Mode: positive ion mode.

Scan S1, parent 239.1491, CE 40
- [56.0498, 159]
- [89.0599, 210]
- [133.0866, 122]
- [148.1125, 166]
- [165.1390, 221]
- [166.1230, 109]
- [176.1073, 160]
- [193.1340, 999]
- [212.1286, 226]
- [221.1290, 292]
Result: Low-mass fragments fit 166.1230 C10H16NO+, 165.1390 C10H17N2+, 133.0866 C6H13O3+, 89.0599 C4H9O2+, 56.0498 C3H6N+. Often a marker: 89.0599 (polyethylene glycol unit); isomers are possible. The spectrum may be mixed. tR 475 s.

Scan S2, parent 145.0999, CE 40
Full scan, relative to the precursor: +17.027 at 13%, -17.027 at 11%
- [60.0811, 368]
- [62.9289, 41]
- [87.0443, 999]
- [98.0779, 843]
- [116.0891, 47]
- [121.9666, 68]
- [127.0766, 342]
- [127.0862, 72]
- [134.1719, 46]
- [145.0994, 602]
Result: No annotation. tR 476 s.

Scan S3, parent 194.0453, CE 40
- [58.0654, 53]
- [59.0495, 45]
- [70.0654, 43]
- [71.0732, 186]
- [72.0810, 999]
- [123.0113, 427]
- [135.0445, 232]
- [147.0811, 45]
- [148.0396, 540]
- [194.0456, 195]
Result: Composition C9H8NO4+; not identified further. The spectrum may be mixed. tR 476 s.

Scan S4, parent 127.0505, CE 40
- [58.0176, 56]
- [70.0554, 73]
- [81.0450, 999] [C4H5N2+ (loss of CH2O2)]
- [82.0652, 65]
- [85.0510, 125]
- [95.8923, 54]
- [98.0780, 721]
- [127.0506, 396] [C5H7N2O2+ precursor]
Result: Likely formula C5H6N2O2 ([M+H]+, ion C5H7N2O2+). The spectrum may be mixed. tR 477 s.
Structure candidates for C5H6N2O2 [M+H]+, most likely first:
16% 1-Imidazoleacetic acid, O=C(O)Cn1ccnc1
12% 4-imidazoleacetic acid, O=C(O)Cc1cnc[nH]1
72% other

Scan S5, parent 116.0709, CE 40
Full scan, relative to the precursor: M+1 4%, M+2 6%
- [70.0654, 999] [C4H8N+ pyrrolinium (proline/pyrrolidine immonium)]
- [74.9377, 73]
- [116.0708, 283] [C5H10NO2+ precursor]
Result: C5H9NO2, seen as [M+H]+; assigned to Proline, O=C(O)C1CCCN1. This scan alone may not settle the call. tR 477 s.
Structure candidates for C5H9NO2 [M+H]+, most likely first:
90% Proline, O=C(O)C1CCCN1
10% other

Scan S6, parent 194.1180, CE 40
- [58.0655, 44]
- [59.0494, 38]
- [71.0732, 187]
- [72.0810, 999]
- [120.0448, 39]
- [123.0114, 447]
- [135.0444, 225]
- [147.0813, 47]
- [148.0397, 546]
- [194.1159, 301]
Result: Low-mass fragments fit 72.0810 C4H10N+. The spectrum may be mixed. tR 477 s.

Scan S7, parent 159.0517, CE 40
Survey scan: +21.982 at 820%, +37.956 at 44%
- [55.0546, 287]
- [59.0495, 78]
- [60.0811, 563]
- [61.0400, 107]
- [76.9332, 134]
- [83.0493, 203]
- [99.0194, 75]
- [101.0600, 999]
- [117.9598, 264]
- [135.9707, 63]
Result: Ion formula probably C4H7N4O3+. This spectrum alone may not be enough to confirm it. Some main peaks are unassigned, so the spectrum may be mixed. tR 477 s.

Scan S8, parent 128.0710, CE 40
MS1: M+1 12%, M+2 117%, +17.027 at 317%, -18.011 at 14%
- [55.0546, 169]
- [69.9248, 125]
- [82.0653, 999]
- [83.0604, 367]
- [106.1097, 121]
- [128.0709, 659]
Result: Losses from the precursor: CH2O2 to 82.0653. Low-mass fragments fit 83.0604 C4H7N2+, 82.0653 C5H8N+, 55.0546 C4H7+. tR 478 s.

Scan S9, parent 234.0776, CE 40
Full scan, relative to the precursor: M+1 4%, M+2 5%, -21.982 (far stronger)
- [111.0445, 26]
- [112.0735, 151] [C4H11NNaO+]
- [144.9934, 659] [C3H6NaO3S+ (loss of C4H11NO)]
- [155.0704, 29]
- [173.0815, 34]
- [217.1075, 89]
- [234.0777, 999] [C7H17NNaO4S+ precursor]
Result: Likely formula C7H17NO4S ([M+Na]+, ion C7H17NNaO4S+). Class: Organic sulfonic acids and derivatives. tR 478 s.
Structure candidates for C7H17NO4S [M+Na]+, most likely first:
35% C[N+](C)(CCO)CCCS(=O)(=O)[O-]
65% other

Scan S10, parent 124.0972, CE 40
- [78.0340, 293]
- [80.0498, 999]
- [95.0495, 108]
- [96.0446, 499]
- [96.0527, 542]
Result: Not annotated. The spectrum may be mixed. tR 478 s.

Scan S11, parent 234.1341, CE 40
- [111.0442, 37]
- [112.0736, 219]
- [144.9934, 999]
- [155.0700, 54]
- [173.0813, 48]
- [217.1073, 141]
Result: Ion formula probably C10H20NO5+. This spectrum alone may not be enough to confirm it. The spectrum may be mixed. tR 479 s.

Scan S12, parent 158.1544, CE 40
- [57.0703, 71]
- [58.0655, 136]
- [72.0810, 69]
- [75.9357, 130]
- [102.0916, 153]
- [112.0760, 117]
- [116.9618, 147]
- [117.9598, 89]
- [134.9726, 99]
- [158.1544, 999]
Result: Ion formula probably C9H20NO+. tR 479 s.

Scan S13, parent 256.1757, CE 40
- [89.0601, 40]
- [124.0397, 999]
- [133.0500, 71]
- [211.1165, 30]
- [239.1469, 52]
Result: No annotation. The spectrum may be mixed. tR 480 s.

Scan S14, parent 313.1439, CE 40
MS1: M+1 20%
- [91.0545, 999] [C7H7+]
- [105.0452, 35]
- [149.0238, 374] [C8H5O3+]
- [193.1342, 99]
Result: [M+H]+ of C19H20O4; probably Benzyl butyl phthalate, CCCCOC(=O)c1ccccc1C(=O)OCc1ccccc1 or a near isomer. Class: Benzene and substituted derivatives. tR 481 s.
Structure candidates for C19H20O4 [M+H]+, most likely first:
86% Benzyl butyl phthalate, CCCCOC(=O)c1ccccc1C(=O)OCc1ccccc1
14% other

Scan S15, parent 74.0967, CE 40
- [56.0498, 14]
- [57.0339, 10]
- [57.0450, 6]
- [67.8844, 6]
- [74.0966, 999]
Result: Composition C4H12N+; not identified further. tR 481 s.

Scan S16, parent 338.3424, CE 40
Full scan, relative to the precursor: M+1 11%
- [55.0547, 154] [C4H7+]
- [57.0702, 155] [C4H9+]
- [69.0702, 346] [C5H9+]
- [81.0702, 112] [C6H9+]
- [83.0857, 220] [C6H11+]
- [95.0856, 112] [C7H11+]
- [97.1015, 216] [C7H13+]
- [181.0341, 298]
- [321.3148, 249]
- [338.3421, 999] [C22H44NO+ precursor]
Result: A weak lead: FA 22:1 amide, C22H43NO, [M+H]+. This scan alone may not settle the call. tR 481 s.

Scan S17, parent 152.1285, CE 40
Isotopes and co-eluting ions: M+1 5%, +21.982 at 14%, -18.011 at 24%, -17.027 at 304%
- [59.0494, 176] [C3H7O+ (loss of C3H11NO2)]
- [73.0650, 999] [C4H9O+ (loss of C2H9NO2)]
- [89.0598, 380] [C4H9O2+ (loss of C2H9NO)]
- [90.0632, 89]
- [123.0919, 62]
- [124.0766, 59]
- [124.0874, 99]
- [124.0995, 224]
- [135.1018, 404] [C6H15O3+ (loss of NH3)]
- [152.1309, 60]
Result: [M+NH4]+ of C6H14O3; a weak lead is 2-(2-Ethoxyethoxy)ethanol, CCOCCOCCO or something close to it. tR 481 s.
Structure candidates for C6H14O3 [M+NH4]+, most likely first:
46% 2-(2-Ethoxyethoxy)ethanol, CCOCCOCCO
54% other

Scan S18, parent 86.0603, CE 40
- [55.0183, 52] [C3H3O+ (loss of CH5N)]
- [57.0339, 69] [C3H5O+ (loss of CH3N)]
- [58.0656, 76] [C3H8N+ (loss of CO)]
- [65.9146, 32]
- [68.0496, 50] [C4H6N+ (loss of H2O)]
- [69.0337, 45] [C4H5O+ (loss of NH3)]
- [86.0603, 999] [C4H8NO+ precursor]
Result: Composition C4H8NO+; not identified further. This scan alone may not settle the call. tR 482 s.

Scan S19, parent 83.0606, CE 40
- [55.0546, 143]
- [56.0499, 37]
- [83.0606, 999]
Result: Likely formula C4H6N2 ([M+H]+, ion C4H7N2+). tR 482 s.

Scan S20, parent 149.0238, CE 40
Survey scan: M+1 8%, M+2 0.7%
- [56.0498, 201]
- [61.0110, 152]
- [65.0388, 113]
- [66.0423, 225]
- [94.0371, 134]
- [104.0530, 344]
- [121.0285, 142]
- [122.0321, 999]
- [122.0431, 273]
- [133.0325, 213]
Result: Ion formula probably C8H5O3+. Some main peaks are unassigned, so the spectrum may be mixed. tR 482 s.

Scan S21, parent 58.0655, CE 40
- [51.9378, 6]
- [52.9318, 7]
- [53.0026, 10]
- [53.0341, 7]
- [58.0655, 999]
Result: Composition C3H8N+; not identified further. Possibly formed in the source. tR 482 s.

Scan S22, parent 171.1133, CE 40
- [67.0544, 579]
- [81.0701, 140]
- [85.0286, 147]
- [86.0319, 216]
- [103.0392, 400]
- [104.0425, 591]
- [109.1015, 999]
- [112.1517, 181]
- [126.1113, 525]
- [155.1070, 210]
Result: Likely formula C8H14N2O2 ([M+H]+, ion C8H15N2O2+). Some main peaks are unassigned, so the spectrum may be mixed. The spectrum may be mixed. tR 482 s.

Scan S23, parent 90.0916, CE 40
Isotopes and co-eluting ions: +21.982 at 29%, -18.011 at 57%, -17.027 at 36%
- [70.0654, 81]
- [72.0810, 999] [C4H10N+ (loss of H2O)]
- [90.0916, 704] [C4H12NO+ precursor]
Result: Composition C4H12NO+; not identified further. Possibly formed in the source. tR 483 s.

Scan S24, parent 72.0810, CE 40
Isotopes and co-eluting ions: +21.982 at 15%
- [55.0546, 143] [C4H7+ (loss of NH3)]
- [57.0576, 36]
- [63.0060, 9]
- [70.0653, 20]
- [72.0810, 999] [C4H10N+ precursor]
Result: Composition C4H10N+; not identified further. Possibly formed in the source. tR 484 s.

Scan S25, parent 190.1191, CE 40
- [70.0654, 100] [C4H8N+]
- [71.0494, 51] [C4H7O+]
- [98.0603, 554] [C5H8NO+ (loss of C2H8N2O2)]
- [116.0709, 999] [C5H10NO2+ (loss of C2H6N2O)]
- [121.0289, 49]
- [134.0816, 56] [C5H12NO3+ (loss of C2H4N2)]
- [144.1134, 119] [C6H14N3O+ (loss of CH2O2)]
- [149.0237, 425]
- [154.0866, 31]
- [190.1225, 90]
Result: Likely formula C7H15N3O3 ([M+H]+, ion C7H16N3O3+). The spectrum may be mixed. tR 484 s.

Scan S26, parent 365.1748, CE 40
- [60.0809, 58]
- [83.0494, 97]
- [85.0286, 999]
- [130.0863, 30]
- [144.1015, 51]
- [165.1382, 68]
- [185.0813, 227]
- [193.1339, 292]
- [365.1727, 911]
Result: Tentative formulas, best first: C15H29N2O6S+ 0.77. If right, neutral C15H28N2O6S, [M+H]+. Under C15H29N2O6S+: main product ions: 193.1339 C11H17N2O+, 185.0813 C9H13O4+, 165.1382 C10H17N2+, 144.1015 C7H14NO2+, 85.0286 C4H5O2+, 83.0494 C5H7O+, 60.0809 C3H10N+. tR 484 s.

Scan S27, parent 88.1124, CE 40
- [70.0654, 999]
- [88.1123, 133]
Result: Composition C5H14N+; not identified further. The spectrum may be mixed. tR 484 s.

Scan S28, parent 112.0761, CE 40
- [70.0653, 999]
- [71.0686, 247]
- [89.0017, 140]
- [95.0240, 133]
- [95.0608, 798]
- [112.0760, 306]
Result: Composition C6H10NO+; not identified further. The spectrum may be mixed. tR 484 s.

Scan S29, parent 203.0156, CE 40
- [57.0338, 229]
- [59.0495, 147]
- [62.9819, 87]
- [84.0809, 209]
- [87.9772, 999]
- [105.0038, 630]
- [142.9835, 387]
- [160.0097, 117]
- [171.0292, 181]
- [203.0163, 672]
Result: No confident match or formula. The spectrum may be mixed. tR 485 s.

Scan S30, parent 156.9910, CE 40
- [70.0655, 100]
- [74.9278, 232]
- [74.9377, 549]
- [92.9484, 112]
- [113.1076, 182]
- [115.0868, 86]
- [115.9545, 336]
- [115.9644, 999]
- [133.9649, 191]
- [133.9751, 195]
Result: Reads as inorganic or metal-containing ion. The spectrum may be mixed. tR 486 s.

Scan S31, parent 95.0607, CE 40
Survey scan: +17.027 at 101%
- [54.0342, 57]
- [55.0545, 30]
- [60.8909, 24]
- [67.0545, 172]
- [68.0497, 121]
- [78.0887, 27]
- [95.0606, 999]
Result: Composition C5H7N2+; not identified further. tR 487 s.

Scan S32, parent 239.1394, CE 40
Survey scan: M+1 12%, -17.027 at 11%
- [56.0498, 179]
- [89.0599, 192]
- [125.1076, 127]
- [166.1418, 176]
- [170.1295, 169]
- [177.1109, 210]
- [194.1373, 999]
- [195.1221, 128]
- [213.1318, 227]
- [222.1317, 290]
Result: Composition C12H19N2O3+; not identified further. Another ion of the same compound would help confirm this. Some main peaks are unassigned, so the spectrum may be mixed. tR 487 s.

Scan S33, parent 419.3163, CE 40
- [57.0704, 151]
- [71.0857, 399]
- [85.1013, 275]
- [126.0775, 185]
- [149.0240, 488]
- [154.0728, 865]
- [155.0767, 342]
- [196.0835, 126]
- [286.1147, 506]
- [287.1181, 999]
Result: Composition C26H43O4+; not identified further. This scan alone may not settle the call. Some main peaks are unassigned, so the spectrum may be mixed. The spectrum may be mixed. tR 488 s.

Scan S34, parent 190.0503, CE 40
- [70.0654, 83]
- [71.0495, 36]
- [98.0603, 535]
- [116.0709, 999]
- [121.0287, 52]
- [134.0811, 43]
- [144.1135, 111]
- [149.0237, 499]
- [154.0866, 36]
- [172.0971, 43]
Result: Ion formula probably C10H8NO3+. The spectrum may be mixed. tR 488 s.

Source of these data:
Instrument: Thermo Q Exactive HF-X Orbitrap
Sample metadata: run type: pooled QC; method: positive ion data-dependent MS/MS; chromatography: HILIC; SeQuant ZIC- pHILIC (150 x 2.1mm,5um); material: Blood (serum)
Title: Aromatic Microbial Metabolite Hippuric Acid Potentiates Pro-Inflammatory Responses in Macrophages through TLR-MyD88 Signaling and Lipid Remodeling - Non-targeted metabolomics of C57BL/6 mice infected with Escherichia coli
